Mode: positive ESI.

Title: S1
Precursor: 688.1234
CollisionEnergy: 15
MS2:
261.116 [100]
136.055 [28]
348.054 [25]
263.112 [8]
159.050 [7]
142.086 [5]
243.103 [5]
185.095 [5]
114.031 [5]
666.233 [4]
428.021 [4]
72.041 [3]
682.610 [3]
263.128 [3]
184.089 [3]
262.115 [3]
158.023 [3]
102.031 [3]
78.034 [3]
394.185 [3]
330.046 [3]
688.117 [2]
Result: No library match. Formula: undetermined. It comes off at 6.3 min.

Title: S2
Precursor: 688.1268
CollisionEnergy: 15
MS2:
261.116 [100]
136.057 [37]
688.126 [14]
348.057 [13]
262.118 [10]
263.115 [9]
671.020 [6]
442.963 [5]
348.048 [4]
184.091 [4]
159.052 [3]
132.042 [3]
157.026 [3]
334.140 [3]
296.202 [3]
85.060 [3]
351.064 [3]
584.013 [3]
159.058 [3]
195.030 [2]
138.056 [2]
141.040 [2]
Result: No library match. Formula: undetermined. It comes off at 6.6 min.

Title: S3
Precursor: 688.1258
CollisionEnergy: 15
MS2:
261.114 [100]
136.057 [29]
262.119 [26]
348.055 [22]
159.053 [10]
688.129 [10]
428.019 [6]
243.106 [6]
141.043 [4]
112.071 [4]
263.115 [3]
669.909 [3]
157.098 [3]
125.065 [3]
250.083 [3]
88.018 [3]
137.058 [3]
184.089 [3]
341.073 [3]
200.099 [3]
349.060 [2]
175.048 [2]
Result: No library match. Formula: undetermined. It comes off at 6.7 min.

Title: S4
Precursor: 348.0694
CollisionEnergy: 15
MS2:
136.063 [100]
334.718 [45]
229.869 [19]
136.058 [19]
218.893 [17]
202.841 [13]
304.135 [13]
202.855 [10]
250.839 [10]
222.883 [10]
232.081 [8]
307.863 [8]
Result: Tentatively adenosine 5'-monophosphate, Nc1ncnc2c1ncn2C1OC(COP(=O)(O)O)C(O)C1O or a related isomer (C10H14N5O7P, [M+H]+). It comes off at 6.7 min.
Structure candidates for C10H14N5O7P [M+H]+, most likely first: adenosine 5'-monophosphate, Nc1ncnc2c1ncn2C1OC(COP(=O)(O)O)C(O)C1O (0.44); 2'-Adenylic acid, Nc1ncnc2c1ncn2C1OC(CO)C(O)C1OP(=O)(O)O (0.06); something else (0.50)

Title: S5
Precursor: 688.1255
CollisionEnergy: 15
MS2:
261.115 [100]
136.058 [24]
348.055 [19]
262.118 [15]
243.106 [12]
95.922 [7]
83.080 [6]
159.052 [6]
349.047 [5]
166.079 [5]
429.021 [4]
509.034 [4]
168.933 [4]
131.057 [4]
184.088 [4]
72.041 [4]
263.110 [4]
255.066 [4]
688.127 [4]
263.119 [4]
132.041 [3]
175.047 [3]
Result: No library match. Formula: undetermined. It comes off at 6.2 min.

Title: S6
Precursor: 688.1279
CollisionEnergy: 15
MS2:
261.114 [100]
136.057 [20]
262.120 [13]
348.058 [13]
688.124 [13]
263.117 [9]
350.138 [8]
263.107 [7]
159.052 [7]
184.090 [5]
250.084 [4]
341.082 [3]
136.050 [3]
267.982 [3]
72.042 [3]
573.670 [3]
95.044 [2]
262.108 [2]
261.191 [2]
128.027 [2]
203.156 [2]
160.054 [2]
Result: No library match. Formula: undetermined. It comes off at 6.1 min.

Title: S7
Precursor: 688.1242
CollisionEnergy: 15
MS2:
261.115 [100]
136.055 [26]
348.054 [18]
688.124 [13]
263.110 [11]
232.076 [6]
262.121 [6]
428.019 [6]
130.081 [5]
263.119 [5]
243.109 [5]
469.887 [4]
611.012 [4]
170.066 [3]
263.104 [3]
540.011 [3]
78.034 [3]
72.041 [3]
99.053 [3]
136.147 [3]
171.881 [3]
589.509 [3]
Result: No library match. Formula: undetermined. It comes off at 6.2 min.

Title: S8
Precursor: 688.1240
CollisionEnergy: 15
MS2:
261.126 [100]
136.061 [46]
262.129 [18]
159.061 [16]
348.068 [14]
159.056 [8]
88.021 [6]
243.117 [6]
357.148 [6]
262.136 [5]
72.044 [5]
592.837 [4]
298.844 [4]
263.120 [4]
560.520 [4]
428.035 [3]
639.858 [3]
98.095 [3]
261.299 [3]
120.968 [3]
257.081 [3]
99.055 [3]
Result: Tentative composition C21H32N5O17P2+. It comes off at 6.7 min.
Structure candidates for C21H31N5O17P2 [M+H]+, most likely first: CC(CC(=O)O)CC(=O)OC1C(COP(=O)(O)OP(=O)(O)OCC2OC(n3cnc4c(N)ncnc43)C(O)C2O)OC(O)C1O (0.20); CC(CC(=O)O)CC(=O)OC1C(O)OC(COP(=O)(O)OP(=O)(O)OCC2OC(n3cnc4c(N)ncnc43)C(O)C2O)C1O (0.14); something else (0.66)

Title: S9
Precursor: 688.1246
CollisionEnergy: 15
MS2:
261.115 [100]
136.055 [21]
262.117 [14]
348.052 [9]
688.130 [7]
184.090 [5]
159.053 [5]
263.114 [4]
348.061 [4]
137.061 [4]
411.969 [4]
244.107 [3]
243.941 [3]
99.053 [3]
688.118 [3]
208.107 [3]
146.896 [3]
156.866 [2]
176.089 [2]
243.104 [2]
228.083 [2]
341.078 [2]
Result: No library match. Formula: undetermined. It comes off at 6.4 min.

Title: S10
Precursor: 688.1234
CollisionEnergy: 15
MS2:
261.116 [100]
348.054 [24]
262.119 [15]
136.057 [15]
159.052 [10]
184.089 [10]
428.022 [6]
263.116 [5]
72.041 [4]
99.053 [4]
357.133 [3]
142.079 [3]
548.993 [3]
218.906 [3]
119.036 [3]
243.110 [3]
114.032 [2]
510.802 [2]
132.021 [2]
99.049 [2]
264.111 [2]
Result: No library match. Formula: undetermined. It comes off at 6.3 min.

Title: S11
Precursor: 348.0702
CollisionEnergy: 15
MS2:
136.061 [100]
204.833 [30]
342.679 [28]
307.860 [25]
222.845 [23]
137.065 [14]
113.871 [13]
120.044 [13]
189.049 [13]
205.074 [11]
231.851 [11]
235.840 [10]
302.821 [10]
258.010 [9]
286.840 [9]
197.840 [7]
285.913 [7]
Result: Tentative composition C10H15N5O7P+. A better scan would help confirm this. It comes off at 6.8 min.

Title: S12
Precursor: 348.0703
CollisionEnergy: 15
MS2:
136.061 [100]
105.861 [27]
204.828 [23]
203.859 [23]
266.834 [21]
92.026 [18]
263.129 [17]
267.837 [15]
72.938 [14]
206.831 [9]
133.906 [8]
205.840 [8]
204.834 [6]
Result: Composition C10H15N5O7P+; not identified further. A better scan would help confirm this. Much of the strong signal is not assigned to this ion. It comes off at 6.8 min.

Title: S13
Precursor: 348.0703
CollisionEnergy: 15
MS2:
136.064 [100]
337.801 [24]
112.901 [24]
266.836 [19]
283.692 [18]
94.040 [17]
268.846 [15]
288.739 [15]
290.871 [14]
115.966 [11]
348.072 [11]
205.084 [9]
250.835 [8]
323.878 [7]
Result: Tentative composition C10H15N5O7P+. A better scan would help confirm this. It comes off at 6.8 min.

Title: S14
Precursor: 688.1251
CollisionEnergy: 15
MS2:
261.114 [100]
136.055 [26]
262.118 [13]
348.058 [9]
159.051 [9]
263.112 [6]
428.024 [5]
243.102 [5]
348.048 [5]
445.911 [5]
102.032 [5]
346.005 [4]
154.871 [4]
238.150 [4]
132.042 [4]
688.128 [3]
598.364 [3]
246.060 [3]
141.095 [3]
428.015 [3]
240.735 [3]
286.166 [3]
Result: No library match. Formula: undetermined. It comes off at 6.4 min.

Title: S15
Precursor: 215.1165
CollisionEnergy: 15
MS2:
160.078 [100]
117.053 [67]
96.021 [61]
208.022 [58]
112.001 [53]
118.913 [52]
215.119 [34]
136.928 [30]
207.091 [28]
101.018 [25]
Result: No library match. Formula: undetermined. It comes off at 6.6 min.

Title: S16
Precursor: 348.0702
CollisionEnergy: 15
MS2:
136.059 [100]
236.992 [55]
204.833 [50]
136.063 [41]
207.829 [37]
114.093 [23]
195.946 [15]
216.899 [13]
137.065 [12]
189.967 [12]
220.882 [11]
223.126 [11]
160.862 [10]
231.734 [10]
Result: Tentatively adenosine 5'-monophosphate, Nc1ncnc2c1ncn2C1OC(COP(=O)(O)O)C(O)C1O or a related isomer (C10H14N5O7P, [M+H]+). A better scan would help confirm this. It comes off at 6.8 min.
Structure candidates for C10H14N5O7P [M+H]+, most likely first: 2'-Adenylic acid, Nc1ncnc2c1ncn2C1OC(CO)C(O)C1OP(=O)(O)O (0.23); 3'-AMP, Nc1ncnc2c1ncn2C1OC(CO)C(OP(=O)(O)O)C1O (0.05); adenosine 5'-monophosphate, Nc1ncnc2c1ncn2C1OC(COP(=O)(O)O)C(O)C1O (0.03); something else (0.69)

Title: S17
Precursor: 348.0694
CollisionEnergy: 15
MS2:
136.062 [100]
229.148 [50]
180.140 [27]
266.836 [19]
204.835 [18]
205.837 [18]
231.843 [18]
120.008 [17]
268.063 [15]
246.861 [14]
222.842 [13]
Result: Tentative composition C10H15N5O7P+. A better scan would help confirm this. Much of the strong signal is not assigned to this ion. It comes off at 6.7 min.

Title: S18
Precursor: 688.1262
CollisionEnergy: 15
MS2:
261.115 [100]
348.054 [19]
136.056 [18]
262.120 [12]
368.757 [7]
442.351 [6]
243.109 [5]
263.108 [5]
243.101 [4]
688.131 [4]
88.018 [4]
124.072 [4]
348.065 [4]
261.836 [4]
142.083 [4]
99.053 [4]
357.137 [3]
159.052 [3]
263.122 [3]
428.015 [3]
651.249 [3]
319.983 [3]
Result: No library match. Formula: undetermined. It comes off at 6.6 min.

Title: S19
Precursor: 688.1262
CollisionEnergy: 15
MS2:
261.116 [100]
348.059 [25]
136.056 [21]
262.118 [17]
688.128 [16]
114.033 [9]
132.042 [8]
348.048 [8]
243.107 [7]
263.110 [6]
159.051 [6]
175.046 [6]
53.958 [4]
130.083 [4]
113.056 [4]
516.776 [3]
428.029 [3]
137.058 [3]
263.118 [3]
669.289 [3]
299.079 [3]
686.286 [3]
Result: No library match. Formula: undetermined. It comes off at 6.2 min.

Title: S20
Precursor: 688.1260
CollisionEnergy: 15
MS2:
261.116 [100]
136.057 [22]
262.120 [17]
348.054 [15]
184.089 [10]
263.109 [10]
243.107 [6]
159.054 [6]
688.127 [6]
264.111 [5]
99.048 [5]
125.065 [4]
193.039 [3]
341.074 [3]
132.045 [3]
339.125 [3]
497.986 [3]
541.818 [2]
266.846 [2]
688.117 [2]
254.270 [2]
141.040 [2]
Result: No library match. Formula: undetermined. It comes off at 6.1 min.

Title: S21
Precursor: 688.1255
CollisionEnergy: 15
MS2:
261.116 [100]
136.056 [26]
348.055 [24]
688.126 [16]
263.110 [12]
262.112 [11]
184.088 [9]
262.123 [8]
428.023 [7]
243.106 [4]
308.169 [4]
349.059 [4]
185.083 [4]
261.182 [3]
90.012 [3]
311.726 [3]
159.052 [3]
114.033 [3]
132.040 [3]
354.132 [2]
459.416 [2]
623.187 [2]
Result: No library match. Formula: undetermined. It comes off at 6.2 min.

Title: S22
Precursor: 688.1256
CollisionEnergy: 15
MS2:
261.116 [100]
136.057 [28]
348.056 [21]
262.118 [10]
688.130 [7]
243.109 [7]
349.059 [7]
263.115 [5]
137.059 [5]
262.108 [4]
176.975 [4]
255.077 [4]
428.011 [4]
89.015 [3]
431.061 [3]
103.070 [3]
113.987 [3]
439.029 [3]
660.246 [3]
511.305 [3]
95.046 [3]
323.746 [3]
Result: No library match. Formula candidates: C38H28NO8P2+ (88% of fragment height). It comes off at 6.1 min.

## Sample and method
MS platform: Waters SYNAPT G2-S
